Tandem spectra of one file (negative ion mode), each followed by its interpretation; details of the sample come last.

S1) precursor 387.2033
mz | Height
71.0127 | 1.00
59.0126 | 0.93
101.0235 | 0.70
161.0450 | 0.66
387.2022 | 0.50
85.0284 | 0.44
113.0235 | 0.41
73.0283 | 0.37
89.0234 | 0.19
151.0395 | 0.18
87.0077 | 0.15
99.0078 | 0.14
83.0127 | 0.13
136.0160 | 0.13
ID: Ranked ion formulas (unconfirmed): C20H27N4O4-, score 0.42. Collision energy 27.5.

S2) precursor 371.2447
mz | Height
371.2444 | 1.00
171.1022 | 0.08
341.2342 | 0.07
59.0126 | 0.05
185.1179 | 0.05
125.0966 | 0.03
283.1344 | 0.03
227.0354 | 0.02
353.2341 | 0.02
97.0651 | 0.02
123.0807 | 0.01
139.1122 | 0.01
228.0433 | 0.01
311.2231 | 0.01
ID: The ion at 185.1179 would be the monomer if this is a proton-bound dimer. Losses from the precursor: H2O to 353.2341, CH2O to 341.2342, C2H4O2 to 311.2231. Ranked ion formulas (unconfirmed): C21H31N4O2-, score 0.16. Collision energy 27.5.

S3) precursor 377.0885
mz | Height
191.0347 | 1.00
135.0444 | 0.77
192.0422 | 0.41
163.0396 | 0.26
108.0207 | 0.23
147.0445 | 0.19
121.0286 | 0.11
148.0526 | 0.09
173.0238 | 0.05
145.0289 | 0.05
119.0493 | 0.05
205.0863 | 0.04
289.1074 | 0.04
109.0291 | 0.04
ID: Low-mass fragments fit 108.0207 C4H2N3O-. Ranked ion formulas (unconfirmed): C11H17N6O7S-, score 0.08. Collision energy 27.5.

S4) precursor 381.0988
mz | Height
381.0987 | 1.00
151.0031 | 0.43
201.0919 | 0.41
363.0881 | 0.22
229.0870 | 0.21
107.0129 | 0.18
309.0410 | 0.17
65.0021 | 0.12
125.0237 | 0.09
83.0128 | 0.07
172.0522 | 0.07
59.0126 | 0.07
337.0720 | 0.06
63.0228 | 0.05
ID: Losses from the precursor: H2O to 363.0881. Collision energy 27.5.

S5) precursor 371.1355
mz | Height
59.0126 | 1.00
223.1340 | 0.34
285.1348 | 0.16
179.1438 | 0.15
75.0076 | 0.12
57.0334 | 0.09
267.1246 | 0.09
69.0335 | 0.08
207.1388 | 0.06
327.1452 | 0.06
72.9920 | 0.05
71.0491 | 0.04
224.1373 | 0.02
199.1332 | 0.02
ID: Likely formula C17H24O9 ([M-H]-, ion C17H23O9-). Collision energy 27.5.

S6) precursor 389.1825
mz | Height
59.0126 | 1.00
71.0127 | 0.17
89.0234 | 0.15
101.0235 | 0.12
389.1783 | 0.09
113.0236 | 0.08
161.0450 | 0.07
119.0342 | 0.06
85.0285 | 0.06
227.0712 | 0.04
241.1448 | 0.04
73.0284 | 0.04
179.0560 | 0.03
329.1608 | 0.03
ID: Ranked ion formulas (unconfirmed): C19H25N4O5-, score 0.16. Collision energy 27.5.

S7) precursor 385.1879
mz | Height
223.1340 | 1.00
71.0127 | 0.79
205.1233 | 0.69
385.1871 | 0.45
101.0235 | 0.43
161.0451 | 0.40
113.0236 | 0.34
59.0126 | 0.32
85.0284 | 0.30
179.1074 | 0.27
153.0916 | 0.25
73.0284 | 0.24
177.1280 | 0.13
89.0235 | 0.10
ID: Ranked ion formulas (unconfirmed): C20H25N4O4-, score 0.72. Top candidate: [M-H]- of C20H26N4O4. Assuming C20H25N4O4-: fragments: 223.1340 C13H19O3-, 205.1233 C13H17O2-, 179.1074 C11H15O2-, 153.0916 C9H13O2-. Collision energy 27.5.

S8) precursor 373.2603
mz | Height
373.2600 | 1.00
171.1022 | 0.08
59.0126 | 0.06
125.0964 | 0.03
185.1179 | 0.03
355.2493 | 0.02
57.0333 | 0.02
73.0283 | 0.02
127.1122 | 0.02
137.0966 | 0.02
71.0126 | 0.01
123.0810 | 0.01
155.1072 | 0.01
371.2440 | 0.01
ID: Ranked ion formulas (unconfirmed): C21H33N4O2-, score 0.09. Collision energy 27.5.

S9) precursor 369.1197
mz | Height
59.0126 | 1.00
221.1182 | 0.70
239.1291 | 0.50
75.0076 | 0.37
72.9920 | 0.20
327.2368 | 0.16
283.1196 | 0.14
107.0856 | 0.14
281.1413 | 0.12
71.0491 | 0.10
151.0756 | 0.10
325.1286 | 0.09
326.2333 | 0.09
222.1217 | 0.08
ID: Likely formula C17H22O9 ([M-H]-, ion C17H21O9-). Collision energy 27.5.

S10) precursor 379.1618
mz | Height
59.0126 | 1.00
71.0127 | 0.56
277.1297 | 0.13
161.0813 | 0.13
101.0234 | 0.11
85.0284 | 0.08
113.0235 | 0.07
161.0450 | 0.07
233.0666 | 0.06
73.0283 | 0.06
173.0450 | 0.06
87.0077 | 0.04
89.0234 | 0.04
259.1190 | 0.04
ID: Ranked ion formulas (unconfirmed): C17H23N4O6-, score 0.15. Collision energy 27.5.

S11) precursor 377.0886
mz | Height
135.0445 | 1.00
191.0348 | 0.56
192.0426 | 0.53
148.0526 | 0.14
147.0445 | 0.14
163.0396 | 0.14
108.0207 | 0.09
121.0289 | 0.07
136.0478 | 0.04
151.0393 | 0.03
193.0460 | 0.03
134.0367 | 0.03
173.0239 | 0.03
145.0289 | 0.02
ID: Low-mass fragments fit 108.0207 C4H2N3O-. Ranked ion formulas (unconfirmed): C11H17N6O7S-, score 0.20. Collision energy 27.5.

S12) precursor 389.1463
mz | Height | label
59.0126 | 1.00 | 
241.1447 | 0.74 | C13H21O4-
345.1563 | 0.19 | C16H25O8- (CO2 lost)
303.1458 | 0.10 | C14H23O7- (C3H2O3 lost)
75.0076 | 0.09 | 
285.1346 | 0.07 | C14H21O6-
242.1483 | 0.07 | 
227.1284 | 0.06 | C12H19O4-
71.0129 | 0.04 | 
72.9918 | 0.04 | 
89.0232 | 0.03 | 
73.0283 | 0.03 | 
101.0235 | 0.02 | 
243.1236 | 0.02 | 
ID: Ion formula probably C17H25O10-. Estimated probability 0.52. Collision energy 27.5.
Chance of each structure for C17H26O10 [M-H]-: reptoside, CC(=O)OC1(C)CCC2(O)C=COC(OC3OC(CO)C(O)C(O)C3O)C21, p=14%; something else, p=86%

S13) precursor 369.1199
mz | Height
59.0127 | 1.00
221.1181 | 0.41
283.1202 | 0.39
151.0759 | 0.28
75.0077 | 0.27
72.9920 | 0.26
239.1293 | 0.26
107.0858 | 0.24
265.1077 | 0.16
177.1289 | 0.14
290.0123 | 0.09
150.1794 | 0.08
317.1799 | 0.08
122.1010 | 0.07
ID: Likely formula C17H22O9 ([M-H]-, ion C17H21O9-). Collision energy 27.5.

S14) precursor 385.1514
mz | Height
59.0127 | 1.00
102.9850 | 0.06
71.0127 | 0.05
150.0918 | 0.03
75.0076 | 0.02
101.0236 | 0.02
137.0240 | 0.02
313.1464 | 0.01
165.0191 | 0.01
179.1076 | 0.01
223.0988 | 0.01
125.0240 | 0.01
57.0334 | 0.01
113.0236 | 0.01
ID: Ranked ion formulas (unconfirmed): C19H21N4O5-, score 0.52. Top candidate: [M-H]- of C19H22N4O5. Collision energy 27.5.

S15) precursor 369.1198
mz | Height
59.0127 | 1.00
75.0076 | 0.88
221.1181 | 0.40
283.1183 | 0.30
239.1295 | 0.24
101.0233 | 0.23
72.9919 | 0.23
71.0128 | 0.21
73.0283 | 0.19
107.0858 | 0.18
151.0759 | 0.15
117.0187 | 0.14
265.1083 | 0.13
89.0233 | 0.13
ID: Likely formula C17H22O9 ([M-H]-, ion C17H21O9-). Collision energy 27.5.

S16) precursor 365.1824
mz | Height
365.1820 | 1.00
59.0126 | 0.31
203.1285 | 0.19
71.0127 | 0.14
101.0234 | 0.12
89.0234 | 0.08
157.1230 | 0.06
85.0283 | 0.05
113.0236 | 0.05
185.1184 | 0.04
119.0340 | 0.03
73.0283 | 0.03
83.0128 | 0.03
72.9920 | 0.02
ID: Losses from the precursor: C6H12O6 to 185.1184. Ranked ion formulas (unconfirmed): C17H25N4O5-, score 0.11. Collision energy 27.5.

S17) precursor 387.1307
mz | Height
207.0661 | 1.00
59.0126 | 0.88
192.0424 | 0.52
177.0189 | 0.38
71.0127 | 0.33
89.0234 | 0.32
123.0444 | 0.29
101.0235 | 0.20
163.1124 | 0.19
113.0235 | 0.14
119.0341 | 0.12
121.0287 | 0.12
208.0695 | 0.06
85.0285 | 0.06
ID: Ranked ion formulas (unconfirmed): C18H19N4O6-, score 0.37. Collision energy 27.5.

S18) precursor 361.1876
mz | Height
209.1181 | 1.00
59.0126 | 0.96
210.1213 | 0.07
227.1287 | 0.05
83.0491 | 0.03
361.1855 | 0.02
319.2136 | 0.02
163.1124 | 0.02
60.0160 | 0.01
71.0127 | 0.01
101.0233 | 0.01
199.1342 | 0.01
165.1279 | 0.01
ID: Ranked ion formulas (unconfirmed): C18H25N4O4-, score 0.47. Collision energy 27.5.

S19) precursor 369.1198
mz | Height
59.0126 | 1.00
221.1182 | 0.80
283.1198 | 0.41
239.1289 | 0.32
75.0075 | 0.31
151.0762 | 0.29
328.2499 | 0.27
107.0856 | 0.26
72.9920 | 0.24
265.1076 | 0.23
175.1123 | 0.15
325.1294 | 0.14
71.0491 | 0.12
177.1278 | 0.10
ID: Likely formula C17H22O9 ([M-H]-, ion C17H21O9-). Collision energy 27.5.

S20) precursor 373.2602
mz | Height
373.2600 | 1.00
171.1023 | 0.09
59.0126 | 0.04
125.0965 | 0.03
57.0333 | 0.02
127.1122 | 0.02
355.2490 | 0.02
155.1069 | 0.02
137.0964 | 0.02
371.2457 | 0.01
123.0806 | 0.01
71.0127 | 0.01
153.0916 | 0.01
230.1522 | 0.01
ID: Ranked ion formulas (unconfirmed): C21H33N4O2-, score 0.09. Collision energy 27.5.

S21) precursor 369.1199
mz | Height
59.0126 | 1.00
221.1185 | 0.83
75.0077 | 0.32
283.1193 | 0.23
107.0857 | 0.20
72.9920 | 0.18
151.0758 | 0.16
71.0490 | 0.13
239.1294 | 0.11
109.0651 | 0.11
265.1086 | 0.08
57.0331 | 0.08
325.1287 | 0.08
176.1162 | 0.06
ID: Likely formula C17H22O9 ([M-H]-, ion C17H21O9-). Collision energy 27.5.

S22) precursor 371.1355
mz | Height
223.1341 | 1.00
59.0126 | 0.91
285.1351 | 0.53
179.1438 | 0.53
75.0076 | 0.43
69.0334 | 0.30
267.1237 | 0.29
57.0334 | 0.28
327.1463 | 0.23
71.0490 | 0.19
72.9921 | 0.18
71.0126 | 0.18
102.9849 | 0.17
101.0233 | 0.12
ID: Likely formula C17H24O9 ([M-H]-, ion C17H23O9-). Collision energy 27.5.

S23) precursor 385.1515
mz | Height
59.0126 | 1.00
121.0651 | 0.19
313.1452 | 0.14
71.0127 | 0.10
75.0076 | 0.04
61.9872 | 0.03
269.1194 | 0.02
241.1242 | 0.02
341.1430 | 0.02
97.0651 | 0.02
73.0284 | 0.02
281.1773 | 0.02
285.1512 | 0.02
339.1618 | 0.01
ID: Ranked ion formulas (unconfirmed): C19H21N4O5-, score 0.44. Collision energy 27.5.

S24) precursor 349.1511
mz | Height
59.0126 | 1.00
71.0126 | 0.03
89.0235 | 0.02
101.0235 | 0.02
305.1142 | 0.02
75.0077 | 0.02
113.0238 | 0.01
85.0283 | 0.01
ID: Ranked ion formulas (unconfirmed): C16H21N4O5-, score 0.16. Collision energy 27.5.

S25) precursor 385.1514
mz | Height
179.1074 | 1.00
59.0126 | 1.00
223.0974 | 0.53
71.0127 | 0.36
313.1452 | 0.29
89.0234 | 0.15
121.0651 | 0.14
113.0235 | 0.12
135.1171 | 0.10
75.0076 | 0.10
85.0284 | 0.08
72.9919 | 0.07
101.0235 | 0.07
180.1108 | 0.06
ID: Ranked ion formulas (unconfirmed): C19H21N4O5-, score 0.26. Collision energy 27.5.

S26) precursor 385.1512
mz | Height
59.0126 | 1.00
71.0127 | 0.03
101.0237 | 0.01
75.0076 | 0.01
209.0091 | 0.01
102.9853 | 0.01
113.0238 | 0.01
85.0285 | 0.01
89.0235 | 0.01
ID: Ranked ion formulas (unconfirmed): C19H21N4O5-, score 0.19. Collision energy 27.5.

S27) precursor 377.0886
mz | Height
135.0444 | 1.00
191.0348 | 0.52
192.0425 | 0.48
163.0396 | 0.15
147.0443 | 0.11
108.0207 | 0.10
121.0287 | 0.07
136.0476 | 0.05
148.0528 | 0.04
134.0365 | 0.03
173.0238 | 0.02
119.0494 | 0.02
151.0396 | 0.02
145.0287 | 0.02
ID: Low-mass fragments fit 108.0207 C4H2N3O-. Ranked ion formulas (unconfirmed): C11H17N6O7S-, score 0.25. Collision energy 27.5.

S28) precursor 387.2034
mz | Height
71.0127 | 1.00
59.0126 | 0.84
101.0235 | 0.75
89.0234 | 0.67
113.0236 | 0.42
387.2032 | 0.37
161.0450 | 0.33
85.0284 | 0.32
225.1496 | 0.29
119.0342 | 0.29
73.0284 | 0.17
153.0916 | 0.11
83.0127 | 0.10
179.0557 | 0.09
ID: Ranked ion formulas (unconfirmed): C20H27N4O4-, score 0.50. Collision energy 27.5.

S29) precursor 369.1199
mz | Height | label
59.0126 | 1.00 | 
283.1191 | 0.63 | C14H19O6- (C3H2O3 lost)
221.1183 | 0.41 | C13H17O3-
265.1086 | 0.38 | C14H17O5-
239.1289 | 0.37 | C13H19O4-
75.0076 | 0.36 | 
151.0759 | 0.33 | C9H11O2-
72.9920 | 0.32 | 
107.0857 | 0.26 | 
325.1299 | 0.20 | C16H21O7- (CO2 lost)
71.0491 | 0.12 | 
99.0442 | 0.09 | 
71.0125 | 0.08 | 
83.0490 | 0.07 | 
ID: Likely formula C17H22O9 ([M-H]-, ion C17H21O9-). Estimated probability 0.97. Collision energy 27.5.

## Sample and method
Study organism: Causonis japonica
MS platform: Q Exactive
Data set: Reference metabolome of Causonis japonica, several tissues, redundant spectra removed
